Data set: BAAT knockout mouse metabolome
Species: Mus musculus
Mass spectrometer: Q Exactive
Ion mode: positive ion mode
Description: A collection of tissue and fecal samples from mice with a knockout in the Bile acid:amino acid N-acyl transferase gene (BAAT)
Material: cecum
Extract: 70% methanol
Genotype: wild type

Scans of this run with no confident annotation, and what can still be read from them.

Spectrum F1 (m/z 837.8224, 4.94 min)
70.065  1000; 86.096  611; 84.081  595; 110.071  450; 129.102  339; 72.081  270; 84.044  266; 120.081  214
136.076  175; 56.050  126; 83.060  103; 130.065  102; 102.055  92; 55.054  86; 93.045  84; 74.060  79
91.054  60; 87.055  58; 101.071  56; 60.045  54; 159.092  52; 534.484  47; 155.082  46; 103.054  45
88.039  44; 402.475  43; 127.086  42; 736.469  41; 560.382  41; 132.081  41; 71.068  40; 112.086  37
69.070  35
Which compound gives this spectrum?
Fragments with one fitting formula: 136.076 C8H10NO+, 130.065 C9H8N+, 129.102 C6H13N2O+, 120.081 C8H10N+, 110.071 C5H8N3+, 102.055 C4H8NO2+, 101.071 C4H9N2O+, 93.045 C5H5N2+, 91.054 C7H7+, 87.055 C3H7N2O+, 86.096 C5H12N+, 84.081 C5H10N+, 84.044 C4H6NO+, 83.060 C4H7N2+, 74.060 C3H8NO+, 72.081 C4H10N+, 70.065 C4H8N+, 60.045 C2H6NO+, 56.050 C3H6N+, 55.054 C4H7+. No formula scored well. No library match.

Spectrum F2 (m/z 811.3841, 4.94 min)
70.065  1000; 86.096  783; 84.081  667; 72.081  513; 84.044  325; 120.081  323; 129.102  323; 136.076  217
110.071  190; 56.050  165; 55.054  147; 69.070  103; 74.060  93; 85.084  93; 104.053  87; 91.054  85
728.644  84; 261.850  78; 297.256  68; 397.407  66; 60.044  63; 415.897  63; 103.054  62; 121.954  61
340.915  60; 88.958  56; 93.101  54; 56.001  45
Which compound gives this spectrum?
Fragments with one fitting formula: 136.076 C8H10NO+, 129.102 C6H13N2O+, 120.081 C8H10N+, 110.071 C5H8N3+, 103.054 C8H7+, 91.054 C7H7+, 86.096 C5H12N+, 84.081 C5H10N+, 84.044 C4H6NO+, 74.060 C3H8NO+, 72.081 C4H10N+, 70.065 C4H8N+, 69.070 C5H9+, 60.044 C2H6NO+, 56.050 C3H6N+, 55.054 C4H7+. No formula scored well. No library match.

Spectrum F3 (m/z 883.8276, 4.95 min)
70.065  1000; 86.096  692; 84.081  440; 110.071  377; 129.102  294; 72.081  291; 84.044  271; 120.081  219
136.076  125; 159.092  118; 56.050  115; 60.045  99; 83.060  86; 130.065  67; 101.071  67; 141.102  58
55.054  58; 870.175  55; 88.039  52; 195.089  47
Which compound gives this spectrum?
Fragments with one fitting formula: 159.092 C10H11N2+, 141.102 C7H13N2O+, 136.076 C8H10NO+, 130.065 C9H8N+, 129.102 C6H13N2O+, 120.081 C8H10N+, 110.071 C5H8N3+, 101.071 C4H9N2O+, 88.039 C3H6NO2+, 86.096 C5H12N+, 84.081 C5H10N+, 84.044 C4H6NO+, 83.060 C4H7N2+, 72.081 C4H10N+, 70.065 C4H8N+, 60.045 C2H6NO+, 56.050 C3H6N+, 55.054 C4H7+. No formula scored well. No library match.

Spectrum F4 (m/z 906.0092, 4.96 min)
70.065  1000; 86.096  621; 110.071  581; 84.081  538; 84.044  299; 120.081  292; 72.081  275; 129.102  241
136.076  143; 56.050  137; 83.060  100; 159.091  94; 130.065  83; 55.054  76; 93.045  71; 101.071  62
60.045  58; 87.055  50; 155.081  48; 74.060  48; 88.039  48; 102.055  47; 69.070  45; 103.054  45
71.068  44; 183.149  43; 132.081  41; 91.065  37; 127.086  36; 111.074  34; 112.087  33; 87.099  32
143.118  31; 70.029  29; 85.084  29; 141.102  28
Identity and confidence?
Fragments with one fitting formula: 159.091 C10H11N2+, 136.076 C8H10NO+, 130.065 C9H8N+, 129.102 C6H13N2O+, 120.081 C8H10N+, 110.071 C5H8N3+, 101.071 C4H9N2O+, 93.045 C5H5N2+, 86.096 C5H12N+, 84.081 C5H10N+, 84.044 C4H6NO+, 83.060 C4H7N2+, 72.081 C4H10N+, 70.065 C4H8N+, 60.045 C2H6NO+, 56.050 C3H6N+, 55.054 C4H7+. No formula scored well. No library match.

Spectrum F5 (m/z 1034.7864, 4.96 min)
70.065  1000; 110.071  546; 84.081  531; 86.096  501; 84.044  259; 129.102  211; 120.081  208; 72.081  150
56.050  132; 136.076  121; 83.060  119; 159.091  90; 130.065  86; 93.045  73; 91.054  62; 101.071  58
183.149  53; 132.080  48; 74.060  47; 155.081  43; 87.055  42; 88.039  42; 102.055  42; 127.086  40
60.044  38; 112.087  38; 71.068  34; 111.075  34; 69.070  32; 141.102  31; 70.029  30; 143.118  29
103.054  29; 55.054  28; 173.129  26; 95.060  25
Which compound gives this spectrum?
Fragments with one fitting formula: 159.091 C10H11N2+, 136.076 C8H10NO+, 130.065 C9H8N+, 129.102 C6H13N2O+, 120.081 C8H10N+, 110.071 C5H8N3+, 101.071 C4H9N2O+, 93.045 C5H5N2+, 91.054 C7H7+, 86.096 C5H12N+, 84.081 C5H10N+, 84.044 C4H6NO+, 83.060 C4H7N2+, 72.081 C4H10N+, 70.065 C4H8N+, 56.050 C3H6N+. No formula scored well. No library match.

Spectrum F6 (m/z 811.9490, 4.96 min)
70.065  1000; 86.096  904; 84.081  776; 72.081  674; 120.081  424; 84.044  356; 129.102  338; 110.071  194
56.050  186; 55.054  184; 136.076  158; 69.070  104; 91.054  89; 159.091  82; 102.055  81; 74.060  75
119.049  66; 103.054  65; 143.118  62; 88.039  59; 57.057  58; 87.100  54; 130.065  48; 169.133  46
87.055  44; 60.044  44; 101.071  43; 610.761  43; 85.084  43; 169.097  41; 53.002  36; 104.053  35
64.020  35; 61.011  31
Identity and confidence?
Fragments with one fitting formula: 159.091 C10H11N2+, 143.118 C7H15N2O+, 136.076 C8H10NO+, 129.102 C6H13N2O+, 120.081 C8H10N+, 110.071 C5H8N3+, 103.054 C8H7+, 102.055 C4H8NO2+, 91.054 C7H7+, 88.039 C3H6NO2+, 86.096 C5H12N+, 84.081 C5H10N+, 84.044 C4H6NO+, 74.060 C3H8NO+, 72.081 C4H10N+, 70.065 C4H8N+, 69.070 C5H9+, 56.050 C3H6N+, 55.054 C4H7+. No formula scored well. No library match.

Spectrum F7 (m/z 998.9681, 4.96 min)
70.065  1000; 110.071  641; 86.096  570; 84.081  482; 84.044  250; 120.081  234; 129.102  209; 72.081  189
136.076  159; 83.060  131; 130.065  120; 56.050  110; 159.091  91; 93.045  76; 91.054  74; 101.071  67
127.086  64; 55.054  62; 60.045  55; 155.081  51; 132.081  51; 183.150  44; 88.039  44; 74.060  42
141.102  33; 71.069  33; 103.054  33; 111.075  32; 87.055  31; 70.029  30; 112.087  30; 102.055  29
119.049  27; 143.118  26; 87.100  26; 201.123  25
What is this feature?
Fragments with one fitting formula: 159.091 C10H11N2+, 155.081 C7H11N2O2+, 136.076 C8H10NO+, 132.081 C9H10N+, 130.065 C9H8N+, 129.102 C6H13N2O+, 127.086 C6H11N2O+, 120.081 C8H10N+, 110.071 C5H8N3+, 101.071 C4H9N2O+, 93.045 C5H5N2+, 91.054 C7H7+, 86.096 C5H12N+, 84.081 C5H10N+, 84.044 C4H6NO+, 83.060 C4H7N2+, 72.081 C4H10N+, 70.065 C4H8N+, 60.045 C2H6NO+, 56.050 C3H6N+, 55.054 C4H7+. No formula scored well. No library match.

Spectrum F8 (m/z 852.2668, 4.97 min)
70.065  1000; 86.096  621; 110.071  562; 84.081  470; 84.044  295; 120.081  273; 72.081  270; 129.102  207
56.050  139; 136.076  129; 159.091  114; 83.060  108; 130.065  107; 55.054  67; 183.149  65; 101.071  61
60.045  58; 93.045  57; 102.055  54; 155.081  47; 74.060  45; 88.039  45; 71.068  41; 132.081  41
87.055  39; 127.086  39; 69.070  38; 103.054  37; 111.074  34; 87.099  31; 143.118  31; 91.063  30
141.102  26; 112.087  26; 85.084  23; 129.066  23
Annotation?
Fragments with one fitting formula: 159.091 C10H11N2+, 136.076 C8H10NO+, 130.065 C9H8N+, 129.102 C6H13N2O+, 120.081 C8H10N+, 110.071 C5H8N3+, 102.055 C4H8NO2+, 101.071 C4H9N2O+, 93.045 C5H5N2+, 86.096 C5H12N+, 84.081 C5H10N+, 84.044 C4H6NO+, 83.060 C4H7N2+, 72.081 C4H10N+, 70.065 C4H8N+, 60.045 C2H6NO+, 56.050 C3H6N+, 55.054 C4H7+. No formula scored well. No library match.

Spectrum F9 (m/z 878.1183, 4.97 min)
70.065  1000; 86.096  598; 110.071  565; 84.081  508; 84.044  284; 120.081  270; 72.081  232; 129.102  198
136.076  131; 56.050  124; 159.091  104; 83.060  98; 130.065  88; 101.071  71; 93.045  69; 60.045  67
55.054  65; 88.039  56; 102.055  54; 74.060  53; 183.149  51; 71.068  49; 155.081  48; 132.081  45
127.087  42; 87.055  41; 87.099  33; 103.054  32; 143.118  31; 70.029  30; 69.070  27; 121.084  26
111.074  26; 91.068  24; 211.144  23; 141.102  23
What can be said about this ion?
Fragments with one fitting formula: 159.091 C10H11N2+, 136.076 C8H10NO+, 130.065 C9H8N+, 129.102 C6H13N2O+, 120.081 C8H10N+, 110.071 C5H8N3+, 102.055 C4H8NO2+, 101.071 C4H9N2O+, 93.045 C5H5N2+, 88.039 C3H6NO2+, 86.096 C5H12N+, 84.081 C5H10N+, 84.044 C4H6NO+, 83.060 C4H7N2+, 74.060 C3H8NO+, 72.081 C4H10N+, 70.065 C4H8N+, 60.045 C2H6NO+, 56.050 C3H6N+, 55.054 C4H7+. No formula scored well. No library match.

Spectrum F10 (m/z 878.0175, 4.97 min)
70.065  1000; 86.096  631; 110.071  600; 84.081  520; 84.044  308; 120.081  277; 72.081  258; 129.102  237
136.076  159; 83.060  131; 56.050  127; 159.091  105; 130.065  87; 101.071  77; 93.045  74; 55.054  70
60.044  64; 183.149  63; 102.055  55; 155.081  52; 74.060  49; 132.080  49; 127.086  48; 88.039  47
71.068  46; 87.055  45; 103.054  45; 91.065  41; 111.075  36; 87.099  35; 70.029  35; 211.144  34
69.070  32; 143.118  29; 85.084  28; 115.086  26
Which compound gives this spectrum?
Fragments with one fitting formula: 159.091 C10H11N2+, 155.081 C7H11N2O2+, 136.076 C8H10NO+, 130.065 C9H8N+, 129.102 C6H13N2O+, 120.081 C8H10N+, 110.071 C5H8N3+, 102.055 C4H8NO2+, 101.071 C4H9N2O+, 93.045 C5H5N2+, 86.096 C5H12N+, 84.081 C5H10N+, 84.044 C4H6NO+, 83.060 C4H7N2+, 72.081 C4H10N+, 70.065 C4H8N+, 60.044 C2H6NO+, 56.050 C3H6N+, 55.054 C4H7+. No formula scored well. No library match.

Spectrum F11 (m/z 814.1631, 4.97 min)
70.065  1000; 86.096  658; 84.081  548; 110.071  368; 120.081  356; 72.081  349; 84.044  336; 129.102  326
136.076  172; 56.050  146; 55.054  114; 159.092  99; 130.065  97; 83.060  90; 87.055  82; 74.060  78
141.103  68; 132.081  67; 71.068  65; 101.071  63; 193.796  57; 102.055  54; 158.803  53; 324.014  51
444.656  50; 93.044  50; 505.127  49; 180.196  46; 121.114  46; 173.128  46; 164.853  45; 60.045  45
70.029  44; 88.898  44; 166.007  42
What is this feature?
Fragments with one fitting formula: 159.092 C10H11N2+, 136.076 C8H10NO+, 132.081 C9H10N+, 130.065 C9H8N+, 129.102 C6H13N2O+, 120.081 C8H10N+, 110.071 C5H8N3+, 102.055 C4H8NO2+, 101.071 C4H9N2O+, 87.055 C3H7N2O+, 86.096 C5H12N+, 84.081 C5H10N+, 84.044 C4H6NO+, 83.060 C4H7N2+, 74.060 C3H8NO+, 72.081 C4H10N+, 70.065 C4H8N+, 56.050 C3H6N+, 55.054 C4H7+. No formula scored well. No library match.

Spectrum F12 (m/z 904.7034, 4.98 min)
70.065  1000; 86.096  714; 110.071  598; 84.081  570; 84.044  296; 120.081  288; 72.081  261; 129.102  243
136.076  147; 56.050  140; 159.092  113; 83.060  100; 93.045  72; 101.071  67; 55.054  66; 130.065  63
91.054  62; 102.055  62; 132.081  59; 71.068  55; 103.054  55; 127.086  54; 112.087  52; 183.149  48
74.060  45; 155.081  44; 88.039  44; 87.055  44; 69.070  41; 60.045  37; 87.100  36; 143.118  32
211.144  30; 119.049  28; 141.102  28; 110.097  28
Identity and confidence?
Fragments with one fitting formula: 159.092 C10H11N2+, 136.076 C8H10NO+, 132.081 C9H10N+, 130.065 C9H8N+, 129.102 C6H13N2O+, 127.086 C6H11N2O+, 120.081 C8H10N+, 112.087 C5H10N3+, 110.071 C5H8N3+, 103.054 C8H7+, 102.055 C4H8NO2+, 101.071 C4H9N2O+, 93.045 C5H5N2+, 91.054 C7H7+, 86.096 C5H12N+, 84.081 C5H10N+, 84.044 C4H6NO+, 83.060 C4H7N2+, 72.081 C4H10N+, 70.065 C4H8N+, 56.050 C3H6N+, 55.054 C4H7+. No formula scored well. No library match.

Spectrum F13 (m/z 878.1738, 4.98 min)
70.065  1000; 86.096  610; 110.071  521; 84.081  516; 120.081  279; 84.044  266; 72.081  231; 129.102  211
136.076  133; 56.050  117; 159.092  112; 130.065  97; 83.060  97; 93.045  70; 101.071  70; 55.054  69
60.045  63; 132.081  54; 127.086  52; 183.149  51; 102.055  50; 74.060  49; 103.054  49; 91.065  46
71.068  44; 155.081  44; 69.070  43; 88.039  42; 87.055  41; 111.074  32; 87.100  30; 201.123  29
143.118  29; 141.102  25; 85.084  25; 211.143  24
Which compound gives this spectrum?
Fragments with one fitting formula: 159.092 C10H11N2+, 136.076 C8H10NO+, 132.081 C9H10N+, 130.065 C9H8N+, 129.102 C6H13N2O+, 127.086 C6H11N2O+, 120.081 C8H10N+, 110.071 C5H8N3+, 101.071 C4H9N2O+, 93.045 C5H5N2+, 86.096 C5H12N+, 84.081 C5H10N+, 84.044 C4H6NO+, 83.060 C4H7N2+, 72.081 C4H10N+, 70.065 C4H8N+, 60.045 C2H6NO+, 56.050 C3H6N+, 55.054 C4H7+. No formula scored well. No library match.

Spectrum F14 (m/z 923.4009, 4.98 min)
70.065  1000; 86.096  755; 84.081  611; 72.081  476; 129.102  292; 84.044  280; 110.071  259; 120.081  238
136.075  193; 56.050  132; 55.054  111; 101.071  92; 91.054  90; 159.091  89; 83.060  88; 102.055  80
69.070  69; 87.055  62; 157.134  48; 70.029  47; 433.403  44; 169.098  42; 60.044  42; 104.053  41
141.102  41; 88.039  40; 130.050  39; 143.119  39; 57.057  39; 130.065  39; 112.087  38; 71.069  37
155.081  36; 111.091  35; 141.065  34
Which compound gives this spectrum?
Fragments with one fitting formula: 159.091 C10H11N2+, 136.075 C8H10NO+, 129.102 C6H13N2O+, 120.081 C8H10N+, 110.071 C5H8N3+, 102.055 C4H8NO2+, 101.071 C4H9N2O+, 91.054 C7H7+, 87.055 C3H7N2O+, 86.096 C5H12N+, 84.081 C5H10N+, 84.044 C4H6NO+, 83.060 C4H7N2+, 72.081 C4H10N+, 70.065 C4H8N+, 69.070 C5H9+, 56.050 C3H6N+, 55.054 C4H7+. No formula scored well. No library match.

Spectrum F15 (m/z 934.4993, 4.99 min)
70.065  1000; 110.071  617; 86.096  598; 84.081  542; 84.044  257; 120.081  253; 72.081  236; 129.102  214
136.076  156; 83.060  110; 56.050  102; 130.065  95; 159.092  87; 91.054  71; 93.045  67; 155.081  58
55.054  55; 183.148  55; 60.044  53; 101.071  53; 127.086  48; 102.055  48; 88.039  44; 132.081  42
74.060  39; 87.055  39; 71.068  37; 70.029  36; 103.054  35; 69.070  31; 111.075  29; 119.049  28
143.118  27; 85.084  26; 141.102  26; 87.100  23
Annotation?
Fragments with one fitting formula: 159.092 C10H11N2+, 155.081 C7H11N2O2+, 136.076 C8H10NO+, 130.065 C9H8N+, 129.102 C6H13N2O+, 120.081 C8H10N+, 110.071 C5H8N3+, 101.071 C4H9N2O+, 93.045 C5H5N2+, 91.054 C7H7+, 86.096 C5H12N+, 84.081 C5H10N+, 84.044 C4H6NO+, 83.060 C4H7N2+, 72.081 C4H10N+, 70.065 C4H8N+, 60.044 C2H6NO+, 56.050 C3H6N+, 55.054 C4H7+. No formula scored well. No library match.

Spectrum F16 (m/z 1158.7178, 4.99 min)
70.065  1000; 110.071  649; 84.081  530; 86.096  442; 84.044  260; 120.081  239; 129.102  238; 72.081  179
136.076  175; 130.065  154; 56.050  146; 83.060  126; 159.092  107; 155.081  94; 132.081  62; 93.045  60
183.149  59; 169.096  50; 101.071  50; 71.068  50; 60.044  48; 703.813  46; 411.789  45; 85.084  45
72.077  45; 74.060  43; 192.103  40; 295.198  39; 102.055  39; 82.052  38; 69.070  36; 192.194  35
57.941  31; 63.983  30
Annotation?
Fragments with one fitting formula: 159.092 C10H11N2+, 155.081 C7H11N2O2+, 136.076 C8H10NO+, 132.081 C9H10N+, 130.065 C9H8N+, 129.102 C6H13N2O+, 120.081 C8H10N+, 110.071 C5H8N3+, 101.071 C4H9N2O+, 93.045 C5H5N2+, 86.096 C5H12N+, 84.081 C5H10N+, 84.044 C4H6NO+, 83.060 C4H7N2+, 72.081 C4H10N+, 70.065 C4H8N+, 56.050 C3H6N+. No formula scored well. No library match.
